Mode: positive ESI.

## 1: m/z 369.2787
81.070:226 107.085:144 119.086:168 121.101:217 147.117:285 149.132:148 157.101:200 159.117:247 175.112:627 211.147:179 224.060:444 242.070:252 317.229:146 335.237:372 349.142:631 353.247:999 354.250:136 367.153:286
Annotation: Ion C25H37O2+, likely [M+H-2H2O]+ of C25H40O4; structure open. A better scan would help confirm this. Observed at 312 s.
Peak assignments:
  81.070 = C6H9+
  107.085 = C8H11+
  119.086 = C9H11+
  121.101 = C9H13+
  147.117 = C11H15+
  149.132 = C11H17+
  157.101 = C12H13+
  159.117 = C12H15+
  175.112 = C12H15O+
  211.147 = C16H19+
  335.237 = C24H31O+ loss of CH6O
  353.247 = C24H33O2+ loss of CH4

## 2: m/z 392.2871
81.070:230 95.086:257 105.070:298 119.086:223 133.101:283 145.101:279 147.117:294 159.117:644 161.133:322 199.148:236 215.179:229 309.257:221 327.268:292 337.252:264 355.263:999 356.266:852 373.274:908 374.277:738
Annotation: Ion C24H39O4+, likely [M+H]+ of C24H38O4; structure open. The selected precursor is its M+1 isotope peak. Observed at 313 s.

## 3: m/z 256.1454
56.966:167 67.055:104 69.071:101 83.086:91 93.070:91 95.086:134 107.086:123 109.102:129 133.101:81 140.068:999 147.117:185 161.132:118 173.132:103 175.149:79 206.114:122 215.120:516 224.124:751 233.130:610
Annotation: Small ions: 147.117 C11H15+, 133.101 C10H13+, 109.102 C8H13+, 107.086 C8H11+, 95.086 C7H11+, 93.070 C7H9+, 83.086 C6H11+, 69.071 C5H9+, 67.055 C5H7+. Observed at 314 s.

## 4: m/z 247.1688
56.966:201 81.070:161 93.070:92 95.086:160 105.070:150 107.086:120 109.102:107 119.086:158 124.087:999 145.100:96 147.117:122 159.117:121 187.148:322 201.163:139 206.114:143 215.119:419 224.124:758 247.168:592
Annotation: The ion is C16H23O2+. Observed at 316 s.

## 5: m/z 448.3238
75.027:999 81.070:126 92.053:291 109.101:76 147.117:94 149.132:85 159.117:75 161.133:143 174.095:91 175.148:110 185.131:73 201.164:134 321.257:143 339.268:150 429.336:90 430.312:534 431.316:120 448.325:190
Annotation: Ion formula probably C27H46NO2S+. This ion alone may not settle the call. Observed at 318 s.
Peak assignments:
  75.027 = C3H7S+
  81.070 = C6H9+
  92.053 = C3H10NS+
  109.101 = C8H13+
  147.117 = C11H15+
  149.132 = C11H17+
  159.117 = C12H15+
  161.133 = C12H17+
  174.095 = C8H16NOS+
  175.148 = C13H19+
  201.164 = C15H21+
  321.257 = C24H33+
  339.268 = C24H35O+
  448.325 = C27H46NO2S+ (precursor)

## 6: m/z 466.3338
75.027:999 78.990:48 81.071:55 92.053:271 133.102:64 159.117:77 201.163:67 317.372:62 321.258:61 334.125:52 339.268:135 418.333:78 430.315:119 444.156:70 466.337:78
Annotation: Tentatively CSCCNC(=O)CCC(C)C1CCC2C3CCC4CC(O)CCC4(C)C3CC(O)C12C or a related isomer (C27H47NO3S, [M+H]+). Observed at 319 s.
Peak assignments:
  75.027 = C3H7S+
  81.071 = C6H9+
  92.053 = C3H10NS+
  133.102 = C10H13+
  159.117 = C12H15+
  201.163 = C15H21+
  321.258 = C24H33+
  339.268 = C24H35O+
  418.333 = C26H44NO3+ loss of CH4S
  430.315 = C27H44NOS+ loss of 2 H2O
  466.337 = C27H48NO3S+ (precursor)
Chance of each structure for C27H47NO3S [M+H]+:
  0.31 CSCCNC(=O)CCC(C)C1CCC2C3CCC4CC(O)CCC4(C)C3CC(O)C12C
  0.19 CSCCNC(=O)CCC(C)C1CCC2C3C(O)CC4CC(O)CCC4(C)C3CCC12C
  0.50 other

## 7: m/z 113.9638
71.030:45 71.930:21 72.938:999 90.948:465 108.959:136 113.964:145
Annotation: Reads as iron adduct ion (FeC2H4NO+). Observed at 319 s.

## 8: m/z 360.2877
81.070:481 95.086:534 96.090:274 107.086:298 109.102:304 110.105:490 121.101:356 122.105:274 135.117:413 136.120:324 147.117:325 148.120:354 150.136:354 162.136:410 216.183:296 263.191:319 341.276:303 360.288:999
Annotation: Small ions: 147.117 C11H15+, 135.117 C10H15+, 121.101 C9H13+, 109.102 C8H13+, 107.086 C8H11+, 95.086 C7H11+, 81.070 C6H9+. Observed at 321 s.

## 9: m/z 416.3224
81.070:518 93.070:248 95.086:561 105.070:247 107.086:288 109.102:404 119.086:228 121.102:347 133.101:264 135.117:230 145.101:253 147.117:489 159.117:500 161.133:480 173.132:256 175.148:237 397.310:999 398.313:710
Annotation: Ion formula probably C27H43O3+. The selected precursor is its M+1 isotope peak. Observed at 325 s.

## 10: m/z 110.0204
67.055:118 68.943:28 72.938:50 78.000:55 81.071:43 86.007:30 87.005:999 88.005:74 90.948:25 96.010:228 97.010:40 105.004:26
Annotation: Reads as magnesium adduct ion (MgC2H4N3O+). A better scan would help confirm this. Observed at 328 s.

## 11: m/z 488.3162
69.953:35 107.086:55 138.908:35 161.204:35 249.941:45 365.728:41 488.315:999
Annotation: The ion is C27H47NNaO3S+. This ion alone may not settle the call. Observed at 329 s.

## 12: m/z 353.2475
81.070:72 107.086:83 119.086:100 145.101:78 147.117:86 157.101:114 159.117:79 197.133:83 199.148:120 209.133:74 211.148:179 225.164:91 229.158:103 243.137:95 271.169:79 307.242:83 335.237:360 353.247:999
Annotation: [M+H-2H2O]+ of C24H36O4; best candidate, uncertain: 3,12-Diketocholanic acid, CC(CCC(=O)O)C1CCC2C3CCC4CC(=O)CCC4(C)C3CC(=O)C12C. Observed at 330 s.
Peak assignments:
  81.070 = C6H9+
  107.086 = C8H11+
  119.086 = C9H11+
  145.101 = C11H13+
  147.117 = C11H15+
  157.101 = C12H13+
  159.117 = C12H15+
  197.133 = C15H17+
  199.148 = C15H19+
  209.133 = C16H17+
  211.148 = C16H19+
  225.164 = C17H21+
  229.158 = C16H21O+
  271.169 = C18H23O2+ loss of C6H10
  307.242 = C23H31+ loss of CH2O2
  335.237 = C24H31O+ loss of H2O
  353.247 = C24H33O2+ (precursor)
Chance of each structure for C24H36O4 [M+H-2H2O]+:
  0.66 3,12-Diketocholanic acid, CC(CCC(=O)O)C1CCC2C3CCC4CC(=O)CCC4(C)C3CC(=O)C12C
  0.03 7,12-Dioxo-5beta-cholan-24-oic acid, CC(CCC(=O)O)C1CCC2C3C(=O)CC4CCCCC4(C)C3CC(=O)C12C
  0.31 other

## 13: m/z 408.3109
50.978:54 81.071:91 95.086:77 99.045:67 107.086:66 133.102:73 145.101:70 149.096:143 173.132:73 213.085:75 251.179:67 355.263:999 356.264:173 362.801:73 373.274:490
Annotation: Ion C24H42NO4+, likely [M+NH4]+ of C24H38O4; structure open. Class: Steroids and steroid derivatives. Observed at 333 s.
Peak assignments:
  81.071 = C6H9+
  95.086 = C7H11+
  99.045 = C5H7O2+
  107.086 = C8H11+
  133.102 = C10H13+
  145.101 = C11H13+
  149.096 = C10H13O+
  173.132 = C13H17+
  355.263 = C24H35O2+ loss of 2 H2O + NH3
  373.274 = C24H37O3+ loss of H2O + NH3
Chance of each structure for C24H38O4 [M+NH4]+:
  0.30 Apocholic acid, CC(CCC(=O)O)C1CCC2=C3CCC4CC(O)CCC4(C)C3CC(O)C21C
  0.24 7alpha-hydroxy-3-oxo-5beta-cholan-24-oate, CC(CCC(=O)O)C1CCC2C3C(O)CC4CC(=O)CCC4(C)C3CCC12C
  0.09 CC(CCC(=O)O)C1CCC2C3CC(=O)C4CC(O)CCC4(C)C3CCC12C
  0.03 3beta-Hydroxy-11-oxo-5beta-cholan-24-oic Acid, CC(CCC(=O)O)C1CCC2C3CCC4CC(O)CCC4(C)C3C(=O)CC12C
  0.34 other

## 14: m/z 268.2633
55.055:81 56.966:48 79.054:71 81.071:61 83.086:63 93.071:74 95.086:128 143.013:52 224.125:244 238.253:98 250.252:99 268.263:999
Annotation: The ion is C17H34NO+. Observed at 335 s.
Peak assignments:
  55.055 = C4H7+
  79.054 = C6H7+
  81.071 = C6H9+
  83.086 = C6H11+
  93.071 = C7H9+
  95.086 = C7H11+
  238.253 = C16H32N+ loss of CH2O
  268.263 = C17H34NO+ (precursor)

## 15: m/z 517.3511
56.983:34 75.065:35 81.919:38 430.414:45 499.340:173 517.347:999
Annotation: Candidate ion formulas, none certain: C29H50NaO6+ (score 0.16, explains 35%). Observed at 336 s.

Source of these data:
Source: Rattus norvegicus
Acquired on: Q Exactive
Latitude and longitude as deposited: 42.06 N, 87.67 W
Treatment: control diet
Method: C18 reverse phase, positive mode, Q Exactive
Extract: methanol-water methanol-water (1:1)
Sleep: sleep deprivation
Material: feces
Time: time point 3
Strain: Sprague Dawley
Title: ONR Primary - Stool and Plasma
Accession: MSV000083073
